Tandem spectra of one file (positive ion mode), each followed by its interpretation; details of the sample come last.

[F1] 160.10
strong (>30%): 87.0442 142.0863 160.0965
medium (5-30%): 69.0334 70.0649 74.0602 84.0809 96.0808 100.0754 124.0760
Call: Not annotated. Eluted at 570 s.

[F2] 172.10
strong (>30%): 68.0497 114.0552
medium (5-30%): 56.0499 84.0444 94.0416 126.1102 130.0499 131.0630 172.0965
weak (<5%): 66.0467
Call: No annotation. Eluted at 568 s.

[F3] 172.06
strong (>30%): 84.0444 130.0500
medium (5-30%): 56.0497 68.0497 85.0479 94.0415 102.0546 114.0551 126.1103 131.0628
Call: Small ions: 130.0500 C5H8NO3+, 114.0551 C5H8NO2+, 102.0546 C4H8NO2+, 84.0444 C4H6NO+, 68.0497 C4H6N+, 56.0497 C3H6N+. Possible markers: 84.0444 (glutamate or glutamine fragment). Eluted at 576 s.

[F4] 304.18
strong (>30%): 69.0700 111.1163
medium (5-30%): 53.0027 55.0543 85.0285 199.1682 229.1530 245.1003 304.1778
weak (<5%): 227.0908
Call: Small ions: 85.0285 C4H5O2+, 69.0700 C5H9+, 55.0543 C4H7+. Eluted at 580 s.

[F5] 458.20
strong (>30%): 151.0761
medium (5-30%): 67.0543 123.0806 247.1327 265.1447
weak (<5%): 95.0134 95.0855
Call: Small ions: 123.0806 C8H11O+, 67.0543 C5H7+. Eluted at 573 s.

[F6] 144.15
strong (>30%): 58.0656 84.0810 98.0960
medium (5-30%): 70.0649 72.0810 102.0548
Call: Small ions: 98.0960 C6H12N+, 84.0810 C5H10N+, 72.0810 C4H10N+, 70.0649 C4H8N+, 58.0656 C3H8N+. Possible markers: 84.0810 (lysine or pipecolate immonium), 70.0649 (proline immonium). Eluted at 569 s.

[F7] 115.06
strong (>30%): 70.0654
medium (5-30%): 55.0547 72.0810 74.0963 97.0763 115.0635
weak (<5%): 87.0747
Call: Small ions: 55.0547 C4H7+. Eluted at 567 s.

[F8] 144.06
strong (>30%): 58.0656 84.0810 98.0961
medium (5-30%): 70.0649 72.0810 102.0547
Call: Small ions: 84.0810 C5H10N+, 70.0649 C4H8N+, 58.0656 C3H8N+. Possible markers: 84.0810 (lysine or pipecolate immonium), 70.0649 (proline immonium). Eluted at 572 s.

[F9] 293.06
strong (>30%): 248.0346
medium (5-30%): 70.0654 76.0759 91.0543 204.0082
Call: Small ions: 91.0543 C7H7+, 76.0759 C3H10NO+, 70.0654 C4H8N+. Eluted at 570 s.

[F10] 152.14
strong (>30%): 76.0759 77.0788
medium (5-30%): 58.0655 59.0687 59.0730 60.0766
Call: Small ions: 76.0759 C3H10NO+, 58.0655 C3H8N+. Eluted at 580 s.

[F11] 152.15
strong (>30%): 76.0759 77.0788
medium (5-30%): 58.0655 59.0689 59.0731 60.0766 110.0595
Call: Unknown. Eluted at 569 s.

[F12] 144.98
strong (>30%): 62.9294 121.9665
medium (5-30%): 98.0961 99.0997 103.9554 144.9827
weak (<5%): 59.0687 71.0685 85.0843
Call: Likely inorganic or metal-containing ion. A better scan would help confirm this. Estimated probability 0.77. Eluted at 576 s.

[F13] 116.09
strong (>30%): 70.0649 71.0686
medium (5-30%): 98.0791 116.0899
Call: The ion is C5H11N2O+. What was isolated is the M+1 isotope of that ion. Eluted at 575 s.

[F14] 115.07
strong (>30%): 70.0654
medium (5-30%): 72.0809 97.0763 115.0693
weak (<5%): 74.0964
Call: Unassigned. Eluted at 570 s.

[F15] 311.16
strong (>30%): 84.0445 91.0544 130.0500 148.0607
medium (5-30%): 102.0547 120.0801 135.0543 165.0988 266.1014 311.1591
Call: Small ions: 148.0607 C5H10NO4+, 130.0500 C5H8NO3+, 102.0547 C4H8NO2+, 91.0544 C7H7+, 84.0445 C4H6NO+. Possible markers: 91.0544 (benzyl or tropylium), 84.0445 (glutamate or glutamine fragment). Eluted at 574 s.

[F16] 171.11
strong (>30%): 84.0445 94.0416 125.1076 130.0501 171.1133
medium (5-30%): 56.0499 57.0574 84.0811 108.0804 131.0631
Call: No annotation. Eluted at 570 s.

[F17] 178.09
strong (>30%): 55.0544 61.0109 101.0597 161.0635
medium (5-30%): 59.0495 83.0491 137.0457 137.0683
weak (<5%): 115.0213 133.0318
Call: Small ions: 101.0597 C5H9O2+, 59.0495 C3H7O+, 55.0544 C4H7+. Eluted at 580 s.

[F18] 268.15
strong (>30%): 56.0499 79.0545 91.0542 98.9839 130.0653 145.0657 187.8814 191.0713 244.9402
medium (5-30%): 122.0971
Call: Small ions: 79.0545 C6H7+, 56.0499 C3H6N+. Eluted at 576 s.

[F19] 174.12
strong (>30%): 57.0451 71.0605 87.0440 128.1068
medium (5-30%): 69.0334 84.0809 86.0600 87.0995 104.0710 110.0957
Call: No annotation. Eluted at 578 s.

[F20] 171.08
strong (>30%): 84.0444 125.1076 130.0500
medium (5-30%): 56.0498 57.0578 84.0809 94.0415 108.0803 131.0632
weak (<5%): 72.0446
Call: Small ions: 108.0803 C7H10N+. Eluted at 567 s.

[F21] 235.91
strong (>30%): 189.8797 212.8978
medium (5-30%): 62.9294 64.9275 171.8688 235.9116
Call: Likely inorganic or metal-containing ion. Estimated probability 0.80. Eluted at 576 s.

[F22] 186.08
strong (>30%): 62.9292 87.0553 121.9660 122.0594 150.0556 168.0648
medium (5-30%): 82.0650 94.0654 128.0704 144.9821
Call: Small ions: 94.0654 C6H8N+, 82.0650 C5H8N+. Eluted at 566 s.

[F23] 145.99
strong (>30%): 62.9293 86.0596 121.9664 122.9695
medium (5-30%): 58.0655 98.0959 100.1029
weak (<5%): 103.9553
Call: Likely inorganic or metal-containing ion. Estimated probability 0.80. Eluted at 580 s.

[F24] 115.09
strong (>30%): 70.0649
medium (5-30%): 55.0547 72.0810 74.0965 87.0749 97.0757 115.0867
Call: No confident match or formula. Eluted at 567 s.

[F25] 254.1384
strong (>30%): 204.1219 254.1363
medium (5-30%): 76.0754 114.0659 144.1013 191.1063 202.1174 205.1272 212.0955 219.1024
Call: Small ions: 76.0754 C3H10NO+. Eluted at 576 s.

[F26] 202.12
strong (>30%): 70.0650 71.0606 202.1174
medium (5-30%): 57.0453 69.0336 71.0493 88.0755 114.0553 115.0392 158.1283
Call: Small ions: 115.0392 C5H7O3+, 114.0553 C5H8NO2+, 88.0755 C4H10NO+, 71.0606 C3H7N2+, 71.0493 C4H7O+, 70.0650 C4H8N+, 69.0336 C4H5O+. Possible markers: 70.0650 (proline immonium). Eluted at 571 s.

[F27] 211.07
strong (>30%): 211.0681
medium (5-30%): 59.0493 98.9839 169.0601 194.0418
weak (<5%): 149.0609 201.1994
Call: Small ions: 59.0493 C3H7O+. Eluted at 575 s.

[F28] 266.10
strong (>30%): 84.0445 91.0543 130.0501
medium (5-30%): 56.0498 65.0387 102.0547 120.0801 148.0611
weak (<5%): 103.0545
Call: Small ions: 130.0501 C5H8NO3+, 102.0547 C4H8NO2+, 91.0543 C7H7+, 84.0445 C4H6NO+, 65.0387 C5H5+, 56.0498 C3H6N+. Possible markers: 91.0543 (benzyl or tropylium), 84.0445 (glutamate or glutamine fragment). Eluted at 571 s.

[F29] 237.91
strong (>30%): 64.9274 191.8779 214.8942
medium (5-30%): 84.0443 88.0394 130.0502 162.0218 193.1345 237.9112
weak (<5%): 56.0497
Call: Likely inorganic or metal-containing ion. Estimated probability 0.80. Eluted at 568 s.

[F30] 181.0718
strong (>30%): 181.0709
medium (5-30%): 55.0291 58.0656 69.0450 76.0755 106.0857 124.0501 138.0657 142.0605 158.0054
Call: Small ions: 76.0755 C3H10NO+, 69.0450 C3H5N2+, 55.0291 C2H3N2+. Eluted at 578 s.

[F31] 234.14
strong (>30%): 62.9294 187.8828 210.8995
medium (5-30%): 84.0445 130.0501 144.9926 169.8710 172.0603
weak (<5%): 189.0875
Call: Unknown. Eluted at 575 s.

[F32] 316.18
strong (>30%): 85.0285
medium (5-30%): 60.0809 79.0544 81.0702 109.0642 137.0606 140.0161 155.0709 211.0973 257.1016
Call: Small ions: 85.0285 C4H5O2+, 81.0702 C6H9+, 79.0544 C6H7+, 60.0809 C3H10N+. Possible markers: 85.0285 (the acylcarnitine marker). Eluted at 568 s.

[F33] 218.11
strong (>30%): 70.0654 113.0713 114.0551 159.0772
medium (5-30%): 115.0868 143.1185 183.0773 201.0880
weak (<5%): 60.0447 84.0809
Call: Unassigned. Eluted at 569 s.

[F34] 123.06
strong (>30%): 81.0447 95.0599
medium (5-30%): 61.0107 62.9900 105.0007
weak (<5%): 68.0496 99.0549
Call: Not annotated. Eluted at 574 s.

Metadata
Organism or sample type: Homo sapiens
MS platform: Q Exactive
Run details: clinical group: resistant hypertension patients; smoking: ExSmoker; extract: chloroform/methanol/water (1:3:1); method: pHILIC, Q Exactive, positive mode MS/MS; material: urine
Data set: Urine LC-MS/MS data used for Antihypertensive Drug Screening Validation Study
